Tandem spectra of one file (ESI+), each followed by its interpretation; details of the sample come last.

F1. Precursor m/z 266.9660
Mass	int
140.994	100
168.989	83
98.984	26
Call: Precursor loses H3PO4 to 168.989. [M+H]+ of C3H8O10P2, probably 2,3-Bisphosphoglyceric acid, O=C(O)C(COP(=O)(O)O)OP(=O)(O)O. Class: Organic phosphonic acids and derivatives. tR 150 s.
Candidates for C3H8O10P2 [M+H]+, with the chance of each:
- 2,3-Bisphosphoglyceric acid, O=C(O)C(COP(=O)(O)O)OP(=O)(O)O, p=0.77
- 1,3-Bisphosphoglyceric acid, O=C(OP(=O)(O)O)C(O)COP(=O)(O)O, p=0.09
- (1,2-dihydroxy-3-oxo-3-phosphonooxypropyl)phosphonic acid, O=C(OP(=O)(O)O)C(O)C(O)P(=O)(O)O, p=0.03
- none of these, p=0.11

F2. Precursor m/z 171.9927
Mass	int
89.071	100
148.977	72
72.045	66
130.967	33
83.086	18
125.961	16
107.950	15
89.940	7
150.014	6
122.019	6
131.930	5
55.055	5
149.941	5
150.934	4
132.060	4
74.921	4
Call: Reads as inorganic or metal-containing ion. tR 152 s.

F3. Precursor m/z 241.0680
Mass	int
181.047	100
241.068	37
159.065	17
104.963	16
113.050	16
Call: Precursor loses C2H4O2 to 181.047. [M+Na]+ of C9H14O6, probably triacetin, CC(=O)OCC(COC(C)=O)OC(C)=O. tR 157 s.
Candidates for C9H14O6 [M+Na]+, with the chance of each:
- triacetin, CC(=O)OCC(COC(C)=O)OC(C)=O, p=0.74
- 1,1-diacetyloxypropan-2-yl acetate, CC(=O)OC(C)C(OC(C)=O)OC(C)=O, p=0.04
- none of these, p=0.22

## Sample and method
Source: Mus musculus
Instrument: Q Exactive
Preparation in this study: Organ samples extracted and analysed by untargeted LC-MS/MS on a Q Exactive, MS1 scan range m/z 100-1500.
Sex: female
Data set: ABX 3D Mouse Plates 22-28
MassIVE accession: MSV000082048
